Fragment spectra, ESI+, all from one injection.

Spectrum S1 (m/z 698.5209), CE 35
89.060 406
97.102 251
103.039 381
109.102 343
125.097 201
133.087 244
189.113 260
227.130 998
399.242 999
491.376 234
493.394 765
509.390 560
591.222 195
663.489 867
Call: Tentative composition C39H72NO9+. The spectrum may be mixed. Observed at 3.6 min.

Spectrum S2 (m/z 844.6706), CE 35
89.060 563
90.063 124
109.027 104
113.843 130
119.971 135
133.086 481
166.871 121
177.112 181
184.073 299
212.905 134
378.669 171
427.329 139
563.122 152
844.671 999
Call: Low-mass fragments fit 89.060 C4H9O2+. Possible markers: 89.060 (polyethylene glycol unit). No formula scored well. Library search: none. The spectrum may be mixed. Observed at 3.6 min.

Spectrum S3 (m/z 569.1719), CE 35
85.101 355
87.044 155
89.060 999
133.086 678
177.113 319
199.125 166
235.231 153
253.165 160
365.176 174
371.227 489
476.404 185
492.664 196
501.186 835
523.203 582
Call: Low-mass fragments fit 89.060 C4H9O2+, 87.044 C4H7O2+, 85.101 C6H13+. Possible markers: 89.060 (polyethylene glycol unit). No formula scored well. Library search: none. The spectrum may be mixed. Observed at 3.7 min.

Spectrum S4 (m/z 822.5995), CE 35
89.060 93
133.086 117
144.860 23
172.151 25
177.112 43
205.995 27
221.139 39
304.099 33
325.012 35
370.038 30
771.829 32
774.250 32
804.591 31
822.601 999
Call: Low-mass fragments fit 89.060 C4H9O2+. Possible markers: 89.060 (polyethylene glycol unit). No formula scored well. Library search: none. Observed at 3.7 min.

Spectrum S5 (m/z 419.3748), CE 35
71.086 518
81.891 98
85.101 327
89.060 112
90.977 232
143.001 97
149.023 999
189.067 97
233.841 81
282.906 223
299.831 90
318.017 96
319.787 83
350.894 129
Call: Low-mass fragments fit 89.060 C4H9O2+, 85.101 C6H13+, 71.086 C5H11+. No formula scored well. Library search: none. The spectrum may be mixed. Observed at 3.7 min.

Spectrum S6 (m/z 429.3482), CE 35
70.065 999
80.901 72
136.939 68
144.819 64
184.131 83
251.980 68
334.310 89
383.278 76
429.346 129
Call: Tentative composition C27H45N2O2+. (p = 0.50). Observed at 3.7 min.
Peak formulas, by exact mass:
- 429.346 precursor
- 334.310 C22H40NO+ loss of C5H5NO
- 70.065 C4H8N+

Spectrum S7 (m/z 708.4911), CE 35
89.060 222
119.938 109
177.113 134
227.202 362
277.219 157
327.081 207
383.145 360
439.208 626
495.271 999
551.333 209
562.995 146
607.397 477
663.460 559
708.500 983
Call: Low-mass fragments fit 89.060 C4H9O2+. Possible markers: 89.060 (polyethylene glycol unit). No formula scored well. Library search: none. Observed at 3.7 min.

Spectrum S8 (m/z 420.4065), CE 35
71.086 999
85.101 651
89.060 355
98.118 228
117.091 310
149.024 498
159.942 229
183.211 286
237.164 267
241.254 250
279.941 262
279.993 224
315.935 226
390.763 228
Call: Low-mass fragments fit 117.091 C6H13O2+, 89.060 C4H9O2+, 85.101 C6H13+, 71.086 C5H11+. Possible markers: 89.060 (polyethylene glycol unit). No formula scored well. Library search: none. Observed at 3.7 min.

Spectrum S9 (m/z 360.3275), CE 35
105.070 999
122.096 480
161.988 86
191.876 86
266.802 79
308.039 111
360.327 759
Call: C24H42NO+; most likely C24H41NO as [M+H]+. No structure assigned. (p = 0.72). Observed at 3.7 min.
Possible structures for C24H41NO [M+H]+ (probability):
- C16 0 N-Acyl 2-phenylethylamine, CCCCCCCCCCCCCCCC(=O)NCCc1ccccc1 0.30
- N-[(4-methylphenyl)methyl]hexadecanamide, CCCCCCCCCCCCCCCC(=O)NCc1ccc(C)cc1 0.04
- something else 0.66
Peak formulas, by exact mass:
- 360.327 precursor
- 122.096 C8H12N+
- 105.070 C8H9+

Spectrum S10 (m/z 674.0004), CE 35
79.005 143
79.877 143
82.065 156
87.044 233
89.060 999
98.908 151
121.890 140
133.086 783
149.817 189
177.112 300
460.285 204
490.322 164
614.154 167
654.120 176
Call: Low-mass fragments fit 89.060 C4H9O2+, 87.044 C4H7O2+, 82.065 C5H8N+. Possible markers: 89.060 (polyethylene glycol unit). No formula scored well. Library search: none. The spectrum may be mixed. Observed at 3.7 min.

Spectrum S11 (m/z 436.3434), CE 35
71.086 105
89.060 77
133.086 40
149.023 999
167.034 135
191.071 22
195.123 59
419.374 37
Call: C26H46NO4+; most likely C26H42O4 as [M+NH4]+. No structure assigned. Likely class: Benzene and substituted derivatives. (p = 0.81). Observed at 3.7 min.
Possible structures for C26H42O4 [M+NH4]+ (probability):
- Dinonyl phthalate, CCCCCCCCCOC(=O)c1ccccc1C(=O)OCCCCCCCCC 0.10
- dinonan-2-yl benzene-1,3-dicarboxylate, CCCCCCCC(C)OC(=O)c1cccc(C(=O)OC(C)CCCCCCC)c1 0.03
- Di(2,6-dimethyl-4-heptyl) phthalate, CC(C)CC(CC(C)C)OC(=O)c1ccccc1C(=O)OC(CC(C)C)CC(C)C 0.03
- something else 0.84
Peak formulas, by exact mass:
- 167.034 C8H7O4+
- 149.023 C8H5O3+
- 71.086 C5H11+

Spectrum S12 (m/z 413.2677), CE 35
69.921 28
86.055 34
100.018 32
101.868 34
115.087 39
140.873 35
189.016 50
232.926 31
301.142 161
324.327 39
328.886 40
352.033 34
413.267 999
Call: Tentative composition C24H38NaO4+. A better scan would help confirm this. Observed at 3.7 min.

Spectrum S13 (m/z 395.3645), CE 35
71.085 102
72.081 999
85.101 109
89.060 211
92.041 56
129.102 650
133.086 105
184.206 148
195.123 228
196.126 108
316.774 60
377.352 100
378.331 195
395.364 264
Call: Low-mass fragments fit 129.102 C6H13N2O+, 89.060 C4H9O2+, 85.101 C6H13+, 72.081 C4H10N+, 71.085 C5H11+. Possible markers: 89.060 (polyethylene glycol unit). No formula scored well. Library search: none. Observed at 3.7 min.

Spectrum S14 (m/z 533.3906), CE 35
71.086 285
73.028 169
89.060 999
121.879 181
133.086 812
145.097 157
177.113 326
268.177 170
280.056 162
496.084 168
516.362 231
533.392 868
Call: Low-mass fragments fit 145.097 C6H13N2O2+, 89.060 C4H9O2+, 73.028 C3H5O2+, 71.086 C5H11+. Possible markers: 89.060 (polyethylene glycol unit). No formula scored well. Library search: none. Observed at 3.7 min.

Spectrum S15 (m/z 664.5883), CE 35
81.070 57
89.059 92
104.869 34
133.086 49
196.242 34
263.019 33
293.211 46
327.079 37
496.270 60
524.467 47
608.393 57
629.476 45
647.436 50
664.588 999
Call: Tentative composition C41H78NO5+. A better scan would help confirm this. Observed at 3.7 min.

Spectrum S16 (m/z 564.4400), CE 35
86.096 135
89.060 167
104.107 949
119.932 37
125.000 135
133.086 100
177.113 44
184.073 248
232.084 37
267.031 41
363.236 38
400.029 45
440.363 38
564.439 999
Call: C30H63NO6P+; most likely C30H62NO6P as [M+H]+. No structure assigned. Likely class: Glycerophospholipids. (p = 0.90). Observed at 3.7 min.
Peak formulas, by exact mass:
- 564.439 precursor
- 184.073 C5H15NO4P+
- 125.000 C2H6O4P+
- 104.107 C5H14NO+
- 86.096 C5H12N+

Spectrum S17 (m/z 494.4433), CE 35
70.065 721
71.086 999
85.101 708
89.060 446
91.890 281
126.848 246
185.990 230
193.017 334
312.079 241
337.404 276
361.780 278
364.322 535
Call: Low-mass fragments fit 89.060 C4H9O2+, 85.101 C6H13+, 71.086 C5H11+, 70.065 C4H8N+. Possible markers: 89.060 (polyethylene glycol unit), 70.065 (proline immonium). Ranked ion formulas (unconfirmed): C31H57N3Na+ 0.14. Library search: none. Observed at 3.7 min.

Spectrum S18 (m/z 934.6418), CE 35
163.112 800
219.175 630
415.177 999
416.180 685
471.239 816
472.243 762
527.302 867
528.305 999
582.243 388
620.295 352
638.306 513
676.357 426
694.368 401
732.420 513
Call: Tentative composition C56H88NO10+. A better scan would help confirm this. Observed at 3.7 min.

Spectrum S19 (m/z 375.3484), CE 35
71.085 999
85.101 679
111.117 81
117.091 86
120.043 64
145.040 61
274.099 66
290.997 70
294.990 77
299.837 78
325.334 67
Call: Tentative composition C22H47O4+. A better scan would help confirm this. (p = 0.83). Observed at 3.8 min.
Peak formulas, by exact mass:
- 117.091 C6H13O2+
- 111.117 C8H15+
- 85.101 C6H13+
- 71.085 C5H11+

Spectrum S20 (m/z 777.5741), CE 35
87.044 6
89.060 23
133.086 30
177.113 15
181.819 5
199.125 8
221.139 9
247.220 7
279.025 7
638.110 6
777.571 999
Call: C40H82NaO12+; most likely C40H82O12 as [M+Na]+. No structure assigned. Another ion of the same compound would help confirm this. (p = 0.85) The spectrum may be mixed. Observed at 3.8 min.
Peak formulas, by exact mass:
- 777.571 precursor
- 221.139 C10H21O5+
- 177.113 C8H17O4+
- 89.060 C4H9O2+
- 87.044 C4H7O2+

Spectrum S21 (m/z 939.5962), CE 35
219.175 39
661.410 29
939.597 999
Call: [M+Na]+ of C56H84O10, probably CC(C)(C)c1cc(CCC(=O)OCC(CO)(COC(=O)CCc2cc(C(C)(C)C)c(O)c(C(C)(C)C)c2)COC(=O)CCc2cc(C(C)(C)C)c(O)c(C(C)(C)C)c2)cc(C(C)(C)C)c1O. (p = 0.71). Observed at 3.8 min.
Possible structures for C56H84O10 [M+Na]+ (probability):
- CC(C)(C)c1cc(CCC(=O)OCC(CO)(COC(=O)CCc2cc(C(C)(C)C)c(O)c(C(C)(C)C)c2)COC(=O)CCc2cc(C(C)(C)C)c(O)c(C(C)(C)C)c2)cc(C(C)(C)C)c1O 0.71
- something else 0.29
Peak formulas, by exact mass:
- 939.597 precursor
- 219.175 C15H23O+ (*Cc1cc(C(C)(C)C)c(O)c(C(C)(C)C)c1)

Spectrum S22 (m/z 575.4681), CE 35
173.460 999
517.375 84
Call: Tentative composition C36H63O5+. A better scan would help confirm this. The spectrum may be mixed. Observed at 3.8 min.

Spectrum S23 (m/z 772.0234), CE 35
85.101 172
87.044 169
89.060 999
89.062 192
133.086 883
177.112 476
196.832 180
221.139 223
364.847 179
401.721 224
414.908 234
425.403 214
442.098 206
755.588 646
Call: Low-mass fragments fit 89.060 C4H9O2+, 87.044 C4H7O2+, 85.101 C6H13+. Possible markers: 89.060 (polyethylene glycol unit). No formula scored well. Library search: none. The spectrum may be mixed. Observed at 3.8 min.

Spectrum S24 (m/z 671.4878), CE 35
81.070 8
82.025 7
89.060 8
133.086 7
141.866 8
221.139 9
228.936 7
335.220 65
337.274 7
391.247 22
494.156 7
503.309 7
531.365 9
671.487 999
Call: Tentative composition C39H68NaO7+. Another ion of the same compound would help confirm this. (p = 0.69). Observed at 3.8 min.
Peak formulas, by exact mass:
- 671.487 precursor
- 531.365 C30H52NaO6+
- 391.247 C23H35O5+
- 337.274 C21H37O3+
- 335.220 C18H32NaO4+
- 81.070 C6H9+

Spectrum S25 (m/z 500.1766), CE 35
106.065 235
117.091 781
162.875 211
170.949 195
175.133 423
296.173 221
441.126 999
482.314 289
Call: Low-mass fragments fit 117.091 C6H13O2+, 106.065 C7H8N+. No formula scored well. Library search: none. Observed at 3.8 min.

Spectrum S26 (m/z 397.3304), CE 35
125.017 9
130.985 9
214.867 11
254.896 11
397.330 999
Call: Tentative composition C22H46NaO4+. Another ion of the same compound would help confirm this. Observed at 3.8 min.

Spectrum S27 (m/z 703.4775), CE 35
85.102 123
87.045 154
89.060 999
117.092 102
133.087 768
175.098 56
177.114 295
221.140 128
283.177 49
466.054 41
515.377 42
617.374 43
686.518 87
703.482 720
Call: Low-mass fragments fit 89.060 C4H9O2+, 85.102 C6H13+. Possible markers: 89.060 (polyethylene glycol unit). No formula scored well. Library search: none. The spectrum may be mixed. Observed at 3.8 min.

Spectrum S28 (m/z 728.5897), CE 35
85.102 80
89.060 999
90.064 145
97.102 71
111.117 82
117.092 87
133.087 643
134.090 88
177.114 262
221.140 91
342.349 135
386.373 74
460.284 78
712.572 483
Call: The ion is C38H82NO11+. A better scan would help confirm this. Observed at 3.8 min.

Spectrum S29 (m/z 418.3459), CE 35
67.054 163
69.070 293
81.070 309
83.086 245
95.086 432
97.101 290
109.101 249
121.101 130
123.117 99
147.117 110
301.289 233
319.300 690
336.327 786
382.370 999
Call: Losses from the precursor: HCl to 382.370. Low-mass fragments fit 147.117 C11H15+, 123.117 C9H15+, 121.101 C9H13+, 109.101 C8H13+, 97.101 C7H13+, 95.086 C7H11+, 83.086 C6H11+, 81.070 C6H9+, 69.070 C5H9+, 67.054 C5H7+. No formula scored well. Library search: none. Observed at 3.8 min.

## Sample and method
Species: Homo sapiens
Acquired on: Obitrap ID-X Tribrid
Sample metadata: decomposition stage: Fresh; time: 2-10 days (fresh, pre-placement); method: reversed-phase C18, positive ESI, lipidomics; material: tibial bone; clinical group: deceased body donor
Project: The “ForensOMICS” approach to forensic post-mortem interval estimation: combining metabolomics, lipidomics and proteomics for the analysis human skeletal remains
